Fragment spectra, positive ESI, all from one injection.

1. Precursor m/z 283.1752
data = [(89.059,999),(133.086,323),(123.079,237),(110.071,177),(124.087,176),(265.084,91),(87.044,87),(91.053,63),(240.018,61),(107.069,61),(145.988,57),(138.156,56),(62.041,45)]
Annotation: Likely Hexaethylene glycol, OCCOCCOCCOCCOCCOCCO or a close isomer (C12H26O7, [M+H]+). Class: Organooxygen compounds. Estimated probability 0.70. Elutes at 257 s.
Assigned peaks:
  87.044 = C4H7O2+
  89.059 = C4H9O2+
  91.053 = C7H7+
  107.069 = C4H11O3+
  133.086 = C6H13O3+
Possible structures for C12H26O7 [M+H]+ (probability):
  Hexaethylene glycol, OCCOCCOCCOCCOCCOCCO (39%)
  something else (61%)

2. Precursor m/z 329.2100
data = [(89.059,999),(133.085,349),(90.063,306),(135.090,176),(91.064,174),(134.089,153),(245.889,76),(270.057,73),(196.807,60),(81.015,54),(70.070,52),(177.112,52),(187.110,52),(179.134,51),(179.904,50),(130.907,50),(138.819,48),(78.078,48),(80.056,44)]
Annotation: Low-mass fragments fit 133.085 C6H13O3+, 89.059 C4H9O2+. Possible markers: 133.085 (polyethylene glycol unit), 89.059 (polyethylene glycol unit). No confident formula. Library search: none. Elutes at 271 s.

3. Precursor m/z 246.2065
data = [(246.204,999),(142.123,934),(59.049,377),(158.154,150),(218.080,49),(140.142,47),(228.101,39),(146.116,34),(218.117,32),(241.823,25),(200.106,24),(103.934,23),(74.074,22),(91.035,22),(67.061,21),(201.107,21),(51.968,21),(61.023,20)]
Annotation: Formula candidates: C13H28NO3+ (46% of fragment height). Under C13H28NO3+: fragment formulas: 158.154 C9H20NO+, 142.123 C8H16NO+, 140.142 C9H18N+, 59.049 C3H7O+. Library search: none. Elutes at 276 s.

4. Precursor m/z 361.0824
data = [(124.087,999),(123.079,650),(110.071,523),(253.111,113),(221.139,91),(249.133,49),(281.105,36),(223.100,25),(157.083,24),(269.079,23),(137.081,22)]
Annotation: Low-mass fragments fit 124.087 C6H10N3+, 110.071 C5H8N3+. Possible markers: 110.071 (histidine immonium). No confident formula. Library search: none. Elutes at 283 s.

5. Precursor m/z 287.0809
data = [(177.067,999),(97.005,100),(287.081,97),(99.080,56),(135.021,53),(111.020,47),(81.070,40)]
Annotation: [M+H]+ of C9H20O6P2, probably CCC1(COP(C)(=O)OC)COP(C)(=O)OC1. Estimated probability 0.78. Elutes at 285 s.
Assigned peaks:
  81.070 = C6H9+
  97.005 = CH6O3P+
  99.080 = C6H11O+
  111.020 = C2H8O3P+
  135.021 = C4H8O3P+
  177.067 = C7H14O3P+ (*CC1(CC)COP(C)(=O)OC1)
  287.081 = C9H21O6P2+ (precursor)
Possible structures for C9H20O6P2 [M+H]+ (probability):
  CCC1(COP(C)(=O)OC)COP(C)(=O)OC1 (78%)
  something else (22%)

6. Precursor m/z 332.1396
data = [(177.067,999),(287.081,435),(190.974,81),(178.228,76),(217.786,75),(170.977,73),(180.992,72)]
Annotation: Best ion formula, uncertain: C13H24NaO8+. What was isolated is the M+1 isotope of that ion. Estimated probability 0.63. Elutes at 287 s.

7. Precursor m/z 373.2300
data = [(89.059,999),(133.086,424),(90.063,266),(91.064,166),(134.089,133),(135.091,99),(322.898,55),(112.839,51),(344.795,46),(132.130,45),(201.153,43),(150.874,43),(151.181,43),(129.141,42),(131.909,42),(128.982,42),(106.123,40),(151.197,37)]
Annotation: Low-mass fragments fit 133.086 C6H13O3+, 89.059 C4H9O2+. Possible markers: 133.086 (polyethylene glycol unit), 89.059 (polyethylene glycol unit). No confident formula. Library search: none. Elutes at 295 s.

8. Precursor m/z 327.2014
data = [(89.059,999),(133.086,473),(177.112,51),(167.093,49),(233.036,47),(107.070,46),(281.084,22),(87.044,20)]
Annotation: Tentatively heptaethylene glycol, OCCOCCOCCOCCOCCOCCOCCO (C14H30O8, [M+H]+). Estimated probability 0.56. Elutes at 296 s.
Assigned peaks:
  89.059 = C4H9O2+
  107.070 = C4H11O3+
  133.086 = C6H13O3+
  177.112 = C8H17O4+
Possible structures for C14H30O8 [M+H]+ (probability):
  heptaethylene glycol, OCCOCCOCCOCCOCCOCCOCCO (56%)
  something else (44%)

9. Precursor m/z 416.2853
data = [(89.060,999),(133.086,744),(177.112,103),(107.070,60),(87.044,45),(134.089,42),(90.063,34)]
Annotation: C18H42NO9+; most likely C18H38O9 as [M+NH4]+. No structure assigned. Class: Organooxygen compounds. Estimated probability 0.82. Elutes at 297 s.
Assigned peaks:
  87.044 = C4H7O2+
  89.060 = C4H9O2+
  107.070 = C4H11O3+
  133.086 = C6H13O3+
  177.112 = C8H17O4+
Possible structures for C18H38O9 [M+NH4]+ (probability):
  3,6,9,12,15,18,21,24-octaoxahexacosan-1-ol, CCOCCOCCOCCOCCOCCOCCOCCOCCO (41%)
  something else (59%)

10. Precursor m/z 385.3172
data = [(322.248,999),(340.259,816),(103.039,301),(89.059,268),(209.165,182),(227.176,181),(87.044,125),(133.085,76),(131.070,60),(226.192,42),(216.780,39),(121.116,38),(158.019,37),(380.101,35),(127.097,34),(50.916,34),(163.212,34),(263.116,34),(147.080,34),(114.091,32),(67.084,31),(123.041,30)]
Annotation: Neutral losses: C2H7N to 340.259. Low-mass fragments fit 133.085 C6H13O3+, 131.070 C6H11O3+, 103.039 C4H7O3+, 89.059 C4H9O2+, 87.044 C4H7O2+. Possible markers: 89.059 (polyethylene glycol unit). Formula candidates: C20H41N4O3+ (78% of fragment height). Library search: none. Elutes at 313 s.

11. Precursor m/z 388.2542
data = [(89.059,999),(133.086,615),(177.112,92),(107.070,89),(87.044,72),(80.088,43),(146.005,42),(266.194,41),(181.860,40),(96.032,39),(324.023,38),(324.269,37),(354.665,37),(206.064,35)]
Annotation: [M+NH4]+ of C16H34O9, probably Octaethylene glycol, OCCOCCOCCOCCOCCOCCOCCOCCO. Class: Organooxygen compounds. Estimated probability 0.90. Elutes at 321 s.
Assigned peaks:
  87.044 = C4H7O2+
  89.059 = C4H9O2+ (*CCOCCO)
  107.070 = C4H11O3+ (*OCCOCCO)
  133.086 = C6H13O3+ (*CCOCCOCCO)
  177.112 = C8H17O4+ (*CCOCCOCCOCCO)
Possible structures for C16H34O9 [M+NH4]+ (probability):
  Octaethylene glycol, OCCOCCOCCOCCOCCOCCOCCOCCO (90%)
  something else (10%)

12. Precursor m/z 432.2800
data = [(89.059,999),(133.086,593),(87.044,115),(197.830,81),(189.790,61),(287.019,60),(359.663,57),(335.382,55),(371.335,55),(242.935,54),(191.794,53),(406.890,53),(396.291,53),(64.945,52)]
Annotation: [M+NH4]+ of C18H38O10, probably Nonaethylene glycol, OCCOCCOCCOCCOCCOCCOCCOCCOCCO. Class: Organooxygen compounds. This scan alone may not settle the call. Estimated probability 0.72. Elutes at 324 s.
Assigned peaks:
  87.044 = C4H7O2+
  89.059 = C4H9O2+ (*CCOCCO)
  133.086 = C6H13O3+ (*CCOCCOCCO)
Possible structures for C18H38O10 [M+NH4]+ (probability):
  Nonaethylene glycol, OCCOCCOCCOCCOCCOCCOCCOCCOCCO (72%)
  something else (28%)

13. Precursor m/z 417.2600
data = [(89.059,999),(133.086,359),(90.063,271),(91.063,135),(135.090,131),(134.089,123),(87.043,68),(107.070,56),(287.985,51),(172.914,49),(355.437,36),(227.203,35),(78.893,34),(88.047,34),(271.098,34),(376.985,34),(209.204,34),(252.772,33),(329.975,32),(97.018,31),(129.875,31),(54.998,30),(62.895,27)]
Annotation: Low-mass fragments fit 133.086 C6H13O3+, 107.070 C4H11O3+, 89.059 C4H9O2+, 87.043 C4H7O2+. Possible markers: 133.086 (polyethylene glycol unit), 89.059 (polyethylene glycol unit). No confident formula. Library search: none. Elutes at 328 s.

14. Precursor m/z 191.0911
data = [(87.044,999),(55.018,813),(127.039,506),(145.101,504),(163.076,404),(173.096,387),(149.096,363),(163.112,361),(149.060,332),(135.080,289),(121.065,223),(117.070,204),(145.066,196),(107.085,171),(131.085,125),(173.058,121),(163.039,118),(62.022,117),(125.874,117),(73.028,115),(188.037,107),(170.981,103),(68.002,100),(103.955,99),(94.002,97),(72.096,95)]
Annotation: Low-mass fragments fit 87.044 C4H7O2+, 73.028 C3H5O2+, 55.018 C3H3O+. No confident formula. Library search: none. Elutes at 337 s.

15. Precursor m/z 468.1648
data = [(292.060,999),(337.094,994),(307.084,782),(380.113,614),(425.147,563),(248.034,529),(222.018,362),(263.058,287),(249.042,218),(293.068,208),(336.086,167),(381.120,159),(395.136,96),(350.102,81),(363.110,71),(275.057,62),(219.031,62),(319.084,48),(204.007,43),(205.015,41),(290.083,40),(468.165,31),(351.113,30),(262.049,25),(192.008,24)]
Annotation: Formula candidates: C25H26NO8+ (100% of fragment height); C17H30N3O10S+ (100% of fragment height). Under C25H26NO8+: fragments: 380.113 C21H18NO6+, 350.102 C20H16NO5+, 336.086 C19H14NO5+, 292.060 C17H10NO4+. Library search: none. Elutes at 339 s.

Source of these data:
Source given for the study: environmental samples
Mass spectrometer: Q Exactive
Preparation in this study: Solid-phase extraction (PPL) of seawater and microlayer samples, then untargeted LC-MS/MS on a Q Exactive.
Extract: solid-phase extraction (PPL)
Material: sea surface microlayer
Setting: seaspray mesocosm
Title: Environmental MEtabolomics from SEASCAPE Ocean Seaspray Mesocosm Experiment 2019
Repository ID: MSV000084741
